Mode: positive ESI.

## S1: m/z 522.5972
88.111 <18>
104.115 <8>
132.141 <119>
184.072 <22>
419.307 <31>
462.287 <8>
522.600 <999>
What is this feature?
Ion formula C36H76N+; adduct and structure open. Retention 7.6 min.

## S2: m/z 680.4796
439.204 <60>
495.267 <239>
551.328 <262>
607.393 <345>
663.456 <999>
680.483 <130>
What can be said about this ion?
Likely Tris(2,4-di-tert-butylphenyl)phosphate, CC(C)(C)c1ccc(OP(=O)(Oc2ccc(C(C)(C)C)cc2C(C)(C)C)Oc2ccc(C(C)(C)C)cc2C(C)(C)C)c(C(C)(C)C)c1 or a close isomer (C42H63O4P, [M+NH4]+). Likely class: Organic phosphoric acids and derivatives. Retention 7.6 min.
Peaks:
  680.483: C42H67NO4P+ precursor
  663.456: C42H64O4P+ (NH3 lost)
  607.393: C38H56O4P+ (C4H11N lost)
  551.328: C34H48O4P+
  495.267: C30H40O4P+
  439.204: C26H32O4P+
Chance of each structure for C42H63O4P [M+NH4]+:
  Tris(2,4-di-tert-butylphenyl)phosphate, CC(C)(C)c1ccc(OP(=O)(Oc2ccc(C(C)(C)C)cc2C(C)(C)C)Oc2ccc(C(C)(C)C)cc2C(C)(C)C)c(C(C)(C)C)c1, p=0.44
  tris(3,5-ditert-butylphenyl) phosphate, CC(C)(C)c1cc(OP(=O)(Oc2cc(C(C)(C)C)cc(C(C)(C)C)c2)Oc2cc(C(C)(C)C)cc(C(C)(C)C)c2)cc(C(C)(C)C)c1, p=0.04
  none of these, p=0.52

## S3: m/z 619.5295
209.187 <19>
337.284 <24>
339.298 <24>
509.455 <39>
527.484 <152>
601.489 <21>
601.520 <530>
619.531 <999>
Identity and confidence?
C39H71O5+; most likely C39H70O5 as [M+H]+. No structure assigned. Likely class: Glycerolipids. This scan alone may not settle the call. Retention 7.7 min.
Peaks:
  619.531: C39H71O5+ precursor
  601.520: C39H69O4+ (H2O lost)
  527.484: C36H63O2+ (C3H8O3 lost)

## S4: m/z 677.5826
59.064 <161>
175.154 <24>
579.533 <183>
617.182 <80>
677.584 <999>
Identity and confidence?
Tentative composition C41H77N2O5+. This ion alone may not settle the call. Retention 7.7 min.

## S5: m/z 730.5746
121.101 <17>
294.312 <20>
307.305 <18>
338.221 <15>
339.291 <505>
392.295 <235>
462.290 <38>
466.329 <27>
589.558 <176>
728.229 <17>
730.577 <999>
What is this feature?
Tentatively the lipid PE O-36:2 (C41H80NO7P, [M+H]+). Retention 7.7 min.
Peaks:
  730.577: C41H81NO7P+ precursor
  589.558: C39H73O3+
  466.329: C23H49NO6P+
  339.291: C21H39O3+

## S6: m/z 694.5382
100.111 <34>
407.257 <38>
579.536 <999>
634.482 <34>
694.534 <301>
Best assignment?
Ion formula C37H77NO8P+; adduct and structure open. Retention 7.9 min.

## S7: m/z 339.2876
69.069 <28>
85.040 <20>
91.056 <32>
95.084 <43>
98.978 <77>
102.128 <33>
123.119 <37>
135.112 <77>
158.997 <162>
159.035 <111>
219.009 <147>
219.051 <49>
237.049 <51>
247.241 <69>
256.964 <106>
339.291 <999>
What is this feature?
Ion formula C21H39O3+; adduct and structure open. May be an in-source fragment. Retention 8.0 min.

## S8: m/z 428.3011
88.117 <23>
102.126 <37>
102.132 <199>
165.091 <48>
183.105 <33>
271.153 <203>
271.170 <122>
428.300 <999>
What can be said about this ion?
Ion formula C23H42NO6+; adduct and structure open. This scan alone may not settle the call. Retention 8.0 min.

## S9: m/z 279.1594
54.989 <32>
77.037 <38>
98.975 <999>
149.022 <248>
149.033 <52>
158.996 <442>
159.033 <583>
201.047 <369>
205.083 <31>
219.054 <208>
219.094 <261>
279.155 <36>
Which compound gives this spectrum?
Reads as calcium adduct ion (CaC10H27N2O4+). Retention 8.1 min.

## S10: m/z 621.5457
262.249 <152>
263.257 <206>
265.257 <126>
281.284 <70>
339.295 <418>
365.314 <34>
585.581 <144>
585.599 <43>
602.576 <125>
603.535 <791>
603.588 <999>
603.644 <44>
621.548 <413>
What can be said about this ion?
Tentative composition C39H73O5+. Some main peaks are unassigned, so the spectrum may be mixed. Retention 8.1 min.

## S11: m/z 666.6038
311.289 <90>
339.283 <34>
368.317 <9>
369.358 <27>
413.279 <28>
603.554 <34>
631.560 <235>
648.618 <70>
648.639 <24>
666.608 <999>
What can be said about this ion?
Tentative composition C41H80NO5+. Retention 8.1 min.

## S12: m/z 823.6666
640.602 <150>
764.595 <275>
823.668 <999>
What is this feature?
Lipid SM 41:1;O2 (C46H93N2O6P, [M+Na]+); chains and positions are not fixed. Retention 8.1 min.
Peaks:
  823.668: C46H93N2NaO6P+ precursor
  764.595: C43H84NNaO6P+ (C3H9N lost)

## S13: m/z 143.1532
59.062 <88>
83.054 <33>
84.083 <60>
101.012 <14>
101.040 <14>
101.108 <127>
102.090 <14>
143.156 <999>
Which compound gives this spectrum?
C8H19N2+; most likely C8H18N2 as [M+H]+. No structure assigned. Retention 8.1 min.

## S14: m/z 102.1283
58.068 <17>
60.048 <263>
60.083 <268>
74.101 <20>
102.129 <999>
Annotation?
Tentative composition C6H16N+. Retention 8.1 min.

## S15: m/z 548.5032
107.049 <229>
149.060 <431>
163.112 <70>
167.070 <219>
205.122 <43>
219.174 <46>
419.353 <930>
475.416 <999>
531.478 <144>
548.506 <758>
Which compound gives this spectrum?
Likely Irganox 1076, CCCCCCCCCCCCCCCCCCOC(=O)CCc1cc(C(C)(C)C)c(O)c(C(C)(C)C)c1 or a close isomer (C35H62O3, [M+NH4]+). Likely class: Fatty Acyls. Retention 8.2 min.
Peaks:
  548.506: C35H66NO3+ precursor
  531.478: C35H63O3+ (NH3 lost)
  475.416: C31H55O3+ (C4H11N lost)
  419.353: C27H47O3+
  219.174: C15H23O+
  205.122: C13H17O2+
  167.070: C9H11O3+
  163.112: C11H15O+
  149.060: C9H9O2+
  107.049: C7H7O+
Chance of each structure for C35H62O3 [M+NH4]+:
  Irganox 1076, CCCCCCCCCCCCCCCCCCOC(=O)CCc1cc(C(C)(C)C)c(O)c(C(C)(C)C)c1, p=0.42
  octadecyl 3-(2,3-ditert-butyl-4-hydroxyphenyl)propanoate, CCCCCCCCCCCCCCCCCCOC(=O)CCc1ccc(O)c(C(C)(C)C)c1C(C)(C)C, p=0.03
  none of these, p=0.55

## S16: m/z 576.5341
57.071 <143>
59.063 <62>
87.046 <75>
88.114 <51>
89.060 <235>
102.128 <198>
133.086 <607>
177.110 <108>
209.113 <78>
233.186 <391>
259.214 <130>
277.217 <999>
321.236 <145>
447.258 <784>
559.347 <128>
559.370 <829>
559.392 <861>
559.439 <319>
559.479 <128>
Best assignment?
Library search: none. Formula: undetermined. By mass alone: 102.128 C6H16N+, 89.060 C4H9O2+, 57.071 C4H9+. Often a marker: 89.060 (polyethylene glycol unit); isomers are possible. Retention 8.2 min.

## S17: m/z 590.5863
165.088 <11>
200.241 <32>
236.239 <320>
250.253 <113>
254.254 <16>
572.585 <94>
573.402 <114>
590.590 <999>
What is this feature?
Tentatively the lipid Cer 39:1;O2 (C39H77NO3, [M+H-H2O]+). This scan alone may not settle the call. Retention 8.2 min.
Peaks:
  590.590: C39H76NO2+ precursor
  250.253: C17H32N+
  236.239: C16H30N+

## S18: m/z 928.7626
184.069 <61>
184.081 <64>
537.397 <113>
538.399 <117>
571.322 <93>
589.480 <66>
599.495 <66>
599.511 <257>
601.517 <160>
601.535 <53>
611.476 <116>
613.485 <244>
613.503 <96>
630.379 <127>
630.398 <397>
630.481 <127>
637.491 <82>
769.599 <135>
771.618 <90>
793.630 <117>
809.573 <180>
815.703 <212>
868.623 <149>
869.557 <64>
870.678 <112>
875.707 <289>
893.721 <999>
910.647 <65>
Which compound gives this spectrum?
Tentative composition C57H102NO8+. This scan alone may not settle the call. Retention 8.3 min.
Peaks:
  893.721: C57H97O7+ (H2O + NH3 lost)
  815.703: C51H93NO6+•
  771.618: C48H83O7+
  769.599: C48H81O7+
  613.503: C36H69O7+
  613.485: C39H65O5+
  611.476: C35H65NO7+•
  184.081: C5H14NO6+

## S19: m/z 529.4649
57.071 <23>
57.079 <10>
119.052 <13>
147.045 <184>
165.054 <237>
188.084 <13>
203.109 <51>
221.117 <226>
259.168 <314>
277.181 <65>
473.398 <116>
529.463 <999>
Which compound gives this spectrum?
Ion formula C35H61O3+; adduct and structure open. Retention 8.3 min.
Peaks:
  529.463: C35H61O3+ precursor
  277.181: C17H25O3+
  221.117: C13H17O3+
  203.109: C13H15O2+
  165.054: C9H9O3+
  147.045: C9H7O2+

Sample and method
Method: QTOF positive mode
Run type: pooled QC
Data set: Metabolomics Workbench ST000777 - GNPS - Metabolic Adaptations to Chronic and Acute Exercise in Overweight Adults (ATX-Study) preliminary data
